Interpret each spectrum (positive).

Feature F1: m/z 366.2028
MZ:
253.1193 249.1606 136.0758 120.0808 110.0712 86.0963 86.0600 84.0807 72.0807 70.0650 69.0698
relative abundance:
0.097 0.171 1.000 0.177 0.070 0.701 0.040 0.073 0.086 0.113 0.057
Tentatively Tyr-Ile-Ala, CCC(C)C(NC(=O)C(N)Cc1ccc(O)cc1)C(=O)NC(C)C(=O)O or a related isomer (C18H27N3O5, [M+H]+). Eluted at 151 s.
Assigned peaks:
  m/z 69.0698 C5H9+
  m/z 70.0650 C4H8N+
  m/z 72.0807 C4H10N+
  m/z 84.0807 C5H10N+
  m/z 86.0600 C4H8NO+
  m/z 86.0963 C5H12N+
  m/z 110.0712 C5H8N3+
  m/z 120.0808 C8H10N+
  m/z 136.0758 C8H10NO+
  m/z 249.1606 C14H21N2O2+
  m/z 253.1193 C12H17N2O4+

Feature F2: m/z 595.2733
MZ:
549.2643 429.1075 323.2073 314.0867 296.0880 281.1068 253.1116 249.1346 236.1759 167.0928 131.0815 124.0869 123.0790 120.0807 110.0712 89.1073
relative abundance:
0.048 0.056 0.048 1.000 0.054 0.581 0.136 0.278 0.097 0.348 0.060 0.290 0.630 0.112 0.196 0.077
Tentative composition C26H39N6O10+. Another ion of the same compound would help confirm this. Eluted at 151 s.
Assigned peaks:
  m/z 89.1073 C4H13N2+
  m/z 110.0712 C5H8N3+
  m/z 120.0807 C8H10N+
  m/z 123.0790 C6H9N3+•
  m/z 124.0869 C6H10N3+
  m/z 131.0815 C5H11N2O2+
  m/z 167.0928 C7H11N4O+
  m/z 236.1759 C13H22N3O+
  m/z 249.1346 C12H17N4O2+
  m/z 281.1068 C20H13N2+
  m/z 296.0880 C12H14N3O6+
  m/z 314.0867 C13H16NO8+

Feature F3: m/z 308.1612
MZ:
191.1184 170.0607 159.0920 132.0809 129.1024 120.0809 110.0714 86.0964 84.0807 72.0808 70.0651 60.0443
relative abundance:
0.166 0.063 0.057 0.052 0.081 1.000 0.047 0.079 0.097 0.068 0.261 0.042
Tentative composition C15H22N3O4+. Another ion of the same compound would help confirm this. Eluted at 152 s.
Assigned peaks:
  m/z 60.0443 C2H6NO+
  m/z 70.0651 C4H8N+
  m/z 72.0808 C4H10N+
  m/z 84.0807 C5H10N+
  m/z 86.0964 C5H12N+
  m/z 110.0714 C5H8N3+
  m/z 120.0809 C8H10N+
  m/z 129.1024 C6H13N2O+
  m/z 132.0809 C9H10N+
  m/z 159.0920 C10H11N2+
  m/z 191.1184 C11H15N2O+

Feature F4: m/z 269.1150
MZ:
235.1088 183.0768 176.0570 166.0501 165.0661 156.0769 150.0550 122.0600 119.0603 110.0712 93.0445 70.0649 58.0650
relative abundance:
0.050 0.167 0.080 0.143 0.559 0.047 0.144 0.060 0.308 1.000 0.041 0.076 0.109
Ion C13H13N6O+, likely [M+H]+ of C13H12N6O; structure open. Likely class: Pteridines and derivatives. A better scan would help confirm this. Eluted at 152 s.
Assigned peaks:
  m/z 58.0650 C3H8N+
  m/z 70.0649 C4H8N+
  m/z 93.0445 C5H5N2+
  m/z 110.0712 C5H8N3+
  m/z 119.0603 C7H7N2+
  m/z 122.0600 C7H8NO+
  m/z 176.0570 C7H6N5O+

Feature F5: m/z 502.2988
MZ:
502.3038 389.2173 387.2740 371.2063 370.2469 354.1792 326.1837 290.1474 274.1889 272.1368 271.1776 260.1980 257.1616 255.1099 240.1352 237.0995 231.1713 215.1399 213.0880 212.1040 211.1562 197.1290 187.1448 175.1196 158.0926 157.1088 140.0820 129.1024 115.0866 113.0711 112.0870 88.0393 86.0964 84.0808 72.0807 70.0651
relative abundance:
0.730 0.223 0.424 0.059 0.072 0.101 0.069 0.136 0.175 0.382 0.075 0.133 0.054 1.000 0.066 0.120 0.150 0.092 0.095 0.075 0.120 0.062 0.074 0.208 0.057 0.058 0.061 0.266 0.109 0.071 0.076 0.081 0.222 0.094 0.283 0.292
Fragments with one fitting formula: 158.0926 C6H12N3O2+, 157.1088 C6H13N4O+, 140.0820 C6H10N3O+, 129.1024 C6H13N2O+, 115.0866 C5H11N2O+, 113.0711 C5H9N2O+, 112.0870 C5H10N3+, 88.0393 C3H6NO2+, 86.0964 C5H12N+, 84.0808 C5H10N+, 72.0807 C4H10N+, 70.0651 C4H8N+. Possible markers: 86.0964 (leucine or isoleucine immonium), 70.0651 (proline immonium). No confident formula. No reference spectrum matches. Eluted at 152 s.

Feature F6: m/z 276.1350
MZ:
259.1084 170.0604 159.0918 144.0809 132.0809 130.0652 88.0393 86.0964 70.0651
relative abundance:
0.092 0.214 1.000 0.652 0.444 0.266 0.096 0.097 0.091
Tentatively tryptophylalanine, CC(NC(=O)C(N)Cc1c[nH]c2ccccc12)C(=O)O or a related isomer (C14H17N3O3, [M+H]+). Likely class: Carboxylic acids and derivatives. Eluted at 153 s.
Candidates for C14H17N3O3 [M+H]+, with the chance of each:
  tryptophylalanine, CC(NC(=O)C(N)Cc1c[nH]c2ccccc12)C(=O)O: 0.67
  none of these: 0.33
Assigned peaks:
  m/z 70.0651 C4H8N+
  m/z 86.0964 C5H12N+
  m/z 88.0393 C3H6NO2+
  m/z 130.0652 C9H8N+
  m/z 132.0809 C9H10N+
  m/z 144.0809 C10H10N+
  m/z 159.0918 C10H11N2+
  m/z 170.0604 C11H8NO+
  m/z 259.1084 C14H15N2O3+

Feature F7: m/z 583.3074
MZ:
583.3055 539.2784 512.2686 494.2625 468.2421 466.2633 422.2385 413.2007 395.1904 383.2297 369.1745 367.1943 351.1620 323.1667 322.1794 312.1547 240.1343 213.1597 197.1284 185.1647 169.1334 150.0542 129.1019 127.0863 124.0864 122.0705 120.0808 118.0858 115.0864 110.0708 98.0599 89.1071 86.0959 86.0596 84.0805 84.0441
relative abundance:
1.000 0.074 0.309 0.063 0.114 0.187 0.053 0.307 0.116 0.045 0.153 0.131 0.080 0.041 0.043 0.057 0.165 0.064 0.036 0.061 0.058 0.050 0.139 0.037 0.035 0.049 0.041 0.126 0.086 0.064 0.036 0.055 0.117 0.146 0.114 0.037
Tentative composition C24H44N6NaO9+. Another ion of the same compound would help confirm this. Eluted at 153 s.
Assigned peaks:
  m/z 84.0441 C4H6NO+
  m/z 84.0805 C5H10N+
  m/z 86.0596 C4H8NO+
  m/z 86.0959 C5H12N+
  m/z 89.1071 C4H13N2+
  m/z 98.0599 C5H8NO+
  m/z 110.0708 C5H8N3+
  m/z 115.0864 C5H11N2O+
  m/z 118.0858 C5H12NO2+
  m/z 120.0808 C8H10N+
  m/z 124.0864 C6H10N3+
  m/z 127.0863 C6H11N2O+
  m/z 129.1019 C6H13N2O+
  m/z 150.0542 C8H8NO2+
  m/z 169.1334 C9H17N2O+
  m/z 185.1647 C10H21N2O+
  m/z 197.1284 C10H17N2O2+
  m/z 213.1597 C11H21N2O2+
  m/z 240.1343 C11H18N3O3+
  m/z 322.1794 C21H24NO2+
  m/z 323.1667 C10H23N6O6+
  m/z 369.1745 C14H26N4NaO6+
  m/z 395.1904 C16H28N4NaO6+
  m/z 466.2633 C20H37N5NaO6+
  m/z 468.2421 C19H35N5NaO7+
  m/z 494.2625 C23H36N5O7+
  m/z 512.2686 C21H39N5NaO8+
  m/z 539.2784 C22H40N6NaO8+
  m/z 583.3055 precursor

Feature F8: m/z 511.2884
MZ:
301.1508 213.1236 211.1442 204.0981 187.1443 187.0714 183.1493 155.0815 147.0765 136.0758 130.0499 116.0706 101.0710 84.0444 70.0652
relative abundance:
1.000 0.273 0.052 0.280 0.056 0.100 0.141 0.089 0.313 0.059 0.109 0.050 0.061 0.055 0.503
Tentative composition C23H39N6O7+. Another ion of the same compound would help confirm this. Eluted at 153 s.
Assigned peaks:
  m/z 70.0652 C4H8N+
  m/z 84.0444 C4H6NO+
  m/z 101.0710 C4H9N2O+
  m/z 116.0706 C5H10NO2+
  m/z 130.0499 C5H8NO3+
  m/z 136.0758 C8H10NO+
  m/z 147.0765 C5H11N2O3+
  m/z 155.0815 C7H11N2O2+
  m/z 183.1493 C10H19N2O+
  m/z 187.0714 C7H11N2O4+
  m/z 187.1443 C9H19N2O2+
  m/z 204.0981 C7H14N3O4+
  m/z 211.1442 C11H19N2O2+
  m/z 213.1236 C10H17N2O3+
  m/z 301.1508 C12H21N4O5+

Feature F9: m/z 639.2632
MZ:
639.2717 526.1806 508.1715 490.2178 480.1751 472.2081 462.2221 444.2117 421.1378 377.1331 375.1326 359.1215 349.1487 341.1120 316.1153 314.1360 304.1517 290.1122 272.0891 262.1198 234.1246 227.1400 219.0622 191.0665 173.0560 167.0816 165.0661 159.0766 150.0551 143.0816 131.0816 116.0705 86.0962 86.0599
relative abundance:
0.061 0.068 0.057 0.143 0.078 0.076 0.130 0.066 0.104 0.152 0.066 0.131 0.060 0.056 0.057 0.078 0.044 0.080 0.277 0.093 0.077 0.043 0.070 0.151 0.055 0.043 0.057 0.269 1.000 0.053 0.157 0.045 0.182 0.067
Fragments with one fitting formula: 173.0560 C6H9N2O4+, 159.0766 C6H11N2O3+, 143.0816 C6H11N2O2+, 131.0816 C5H11N2O2+, 86.0962 C5H12N+, 86.0599 C4H8NO+. Possible markers: 86.0962 (leucine or isoleucine immonium). No confident formula. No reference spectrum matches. Eluted at 153 s.

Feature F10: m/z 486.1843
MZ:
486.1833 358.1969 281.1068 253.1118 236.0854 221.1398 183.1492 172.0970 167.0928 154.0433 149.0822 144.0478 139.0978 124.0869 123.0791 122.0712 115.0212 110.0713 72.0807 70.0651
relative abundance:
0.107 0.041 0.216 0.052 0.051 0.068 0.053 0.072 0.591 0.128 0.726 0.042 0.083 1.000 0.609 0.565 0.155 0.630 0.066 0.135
Fragments with one fitting formula: 172.0970 C8H14NO3+, 167.0928 C7H11N4O+, 149.0822 C7H9N4+, 139.0978 C6H11N4+, 124.0869 C6H10N3+, 122.0712 C6H8N3+, 110.0713 C5H8N3+, 72.0807 C4H10N+, 70.0651 C4H8N+. Possible markers: 110.0713 (histidine immonium). Formula candidates: C20H32N5O5S2+ (score 0.16, explains 98%). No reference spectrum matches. Eluted at 154 s.

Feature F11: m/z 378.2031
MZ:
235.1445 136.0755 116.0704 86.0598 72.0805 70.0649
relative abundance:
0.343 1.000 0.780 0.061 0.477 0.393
Tentatively Tyr-Val-Pro, CC(C)C(NC(=O)C(N)Cc1ccc(O)cc1)C(=O)N1CCCC1C(=O)O or a related isomer (C19H27N3O5, [M+H]+). Likely class: Carboxylic acids and derivatives. Eluted at 154 s.
Candidates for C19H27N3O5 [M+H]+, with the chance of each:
  Val-Tyr-Pro, CC(C)C(N)C(=O)NC(Cc1ccc(O)cc1)C(=O)N1CCCC1C(=O)O: 0.27
  Tyr-Val-Pro, CC(C)C(NC(=O)C(N)Cc1ccc(O)cc1)C(=O)N1CCCC1C(=O)O: 0.20
  none of these: 0.53
Assigned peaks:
  m/z 70.0649 C4H8N+
  m/z 72.0805 C4H10N+
  m/z 86.0598 C4H8NO+
  m/z 116.0704 C5H10NO2+
  m/z 136.0755 C8H10NO+
  m/z 235.1445 C13H19N2O2+

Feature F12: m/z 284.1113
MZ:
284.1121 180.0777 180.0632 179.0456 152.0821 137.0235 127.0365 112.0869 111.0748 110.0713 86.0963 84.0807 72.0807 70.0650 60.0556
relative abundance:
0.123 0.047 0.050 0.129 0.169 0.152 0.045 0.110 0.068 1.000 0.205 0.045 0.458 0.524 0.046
Fragments with one fitting formula: 152.0821 C7H10N3O+, 112.0869 C5H10N3+, 110.0713 C5H8N3+, 86.0963 C5H12N+, 72.0807 C4H10N+, 70.0650 C4H8N+. Possible markers: 110.0713 (histidine immonium), 86.0963 (leucine or isoleucine immonium), 70.0650 (proline immonium). No confident formula. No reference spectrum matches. Eluted at 154 s.

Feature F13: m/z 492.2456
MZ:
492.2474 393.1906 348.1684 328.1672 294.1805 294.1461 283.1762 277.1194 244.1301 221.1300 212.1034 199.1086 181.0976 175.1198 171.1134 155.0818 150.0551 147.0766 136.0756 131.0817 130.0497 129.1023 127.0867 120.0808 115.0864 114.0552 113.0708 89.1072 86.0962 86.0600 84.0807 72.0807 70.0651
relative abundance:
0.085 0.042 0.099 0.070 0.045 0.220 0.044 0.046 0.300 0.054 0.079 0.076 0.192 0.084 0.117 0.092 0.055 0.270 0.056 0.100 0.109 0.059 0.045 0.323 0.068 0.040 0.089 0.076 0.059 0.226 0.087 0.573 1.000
Tentative composition C23H34N5O7+. Eluted at 155 s.
Assigned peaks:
  m/z 70.0651 C4H8N+
  m/z 72.0807 C4H10N+
  m/z 84.0807 C5H10N+
  m/z 86.0600 C4H8NO+
  m/z 86.0962 C5H12N+
  m/z 89.1072 C4H13N2+
  m/z 113.0708 C5H9N2O+
  m/z 114.0552 C5H8NO2+
  m/z 115.0864 C5H11N2O+
  m/z 120.0808 C8H10N+
  m/z 127.0867 C6H11N2O+
  m/z 129.1023 C6H13N2O+
  m/z 130.0497 C5H8NO3+
  m/z 131.0817 C5H11N2O2+
  m/z 136.0756 C8H10NO+
  m/z 147.0766 C5H11N2O3+
  m/z 150.0551 C8H8NO2+
  m/z 155.0818 C7H11N2O2+
  m/z 171.1134 C8H15N2O2+
  m/z 175.1198 C6H15N4O2+
  m/z 181.0976 C9H13N2O2+
  m/z 199.1086 C9H15N2O3+
  m/z 212.1034 C9H14N3O3+
  m/z 244.1301 C10H18N3O4+
  m/z 277.1194 C14H17N2O4+
  m/z 294.1805 C15H24N3O3+
  m/z 492.2474 precursor

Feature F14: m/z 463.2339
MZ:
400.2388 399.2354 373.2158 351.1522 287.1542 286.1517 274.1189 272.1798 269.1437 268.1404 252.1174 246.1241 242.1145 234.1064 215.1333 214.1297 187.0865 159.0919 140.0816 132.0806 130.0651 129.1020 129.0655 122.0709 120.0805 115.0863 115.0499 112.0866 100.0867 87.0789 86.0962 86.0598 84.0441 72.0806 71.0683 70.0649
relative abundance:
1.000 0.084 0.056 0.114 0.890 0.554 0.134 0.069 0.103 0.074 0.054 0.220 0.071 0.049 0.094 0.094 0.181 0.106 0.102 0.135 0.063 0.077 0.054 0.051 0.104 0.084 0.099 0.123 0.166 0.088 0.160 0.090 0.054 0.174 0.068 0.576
Fragments with one fitting formula: 159.0919 C10H11N2+, 140.0816 C6H10N3O+, 132.0806 C9H10N+, 130.0651 C9H8N+, 129.1020 C6H13N2O+, 129.0655 C5H9N2O2+, 122.0709 C6H8N3+, 120.0805 C8H10N+, 115.0863 C5H11N2O+, 115.0499 C4H7N2O2+, 112.0866 C5H10N3+, 100.0867 C4H10N3+, 86.0962 C5H12N+, 86.0598 C4H8NO+, 84.0441 C4H6NO+, 72.0806 C4H10N+, 70.0649 C4H8N+. Possible markers: 86.0962 (leucine or isoleucine immonium), 70.0649 (proline immonium). Formula candidates: C18H35N6O6S+ (score 0.16, explains 96%). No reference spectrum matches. Eluted at 156 s.

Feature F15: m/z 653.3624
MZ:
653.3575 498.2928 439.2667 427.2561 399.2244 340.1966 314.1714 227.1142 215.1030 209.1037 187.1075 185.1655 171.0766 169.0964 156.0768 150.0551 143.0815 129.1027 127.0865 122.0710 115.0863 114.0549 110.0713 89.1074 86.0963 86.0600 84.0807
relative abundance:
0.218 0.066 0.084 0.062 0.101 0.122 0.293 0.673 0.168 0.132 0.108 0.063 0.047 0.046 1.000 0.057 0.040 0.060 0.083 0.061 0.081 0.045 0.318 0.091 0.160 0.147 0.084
Fragments with one fitting formula: 156.0768 C6H10N3O2+, 129.1027 C6H13N2O+, 127.0865 C6H11N2O+, 122.0710 C6H8N3+, 115.0863 C5H11N2O+, 110.0713 C5H8N3+, 89.1074 C4H13N2+, 86.0963 C5H12N+, 86.0600 C4H8NO+, 84.0807 C5H10N+. Possible markers: 110.0713 (histidine immonium), 86.0963 (leucine or isoleucine immonium). No confident formula. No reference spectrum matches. Eluted at 157 s.

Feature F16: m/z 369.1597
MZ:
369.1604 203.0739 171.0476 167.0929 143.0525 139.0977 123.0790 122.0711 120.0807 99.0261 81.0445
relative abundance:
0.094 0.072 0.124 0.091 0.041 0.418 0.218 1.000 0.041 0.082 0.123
Fragments with one fitting formula: 167.0929 C7H11N4O+, 139.0977 C6H11N4+, 122.0711 C6H8N3+, 81.0445 C4H5N2+. Formula candidates: C16H25N4O4S+ (score 0.41, explains 100%). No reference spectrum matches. Eluted at 159 s.

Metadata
Sample origin: Burkholderia
Acquired on: Orbitrap ID-X
Study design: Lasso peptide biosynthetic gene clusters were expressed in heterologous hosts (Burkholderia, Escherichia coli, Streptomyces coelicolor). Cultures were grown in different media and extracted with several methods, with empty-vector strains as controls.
Method: Orbitrap ID-X LC-MS/MS
Extract: XAD resin
Genotype: empty vector control
Project: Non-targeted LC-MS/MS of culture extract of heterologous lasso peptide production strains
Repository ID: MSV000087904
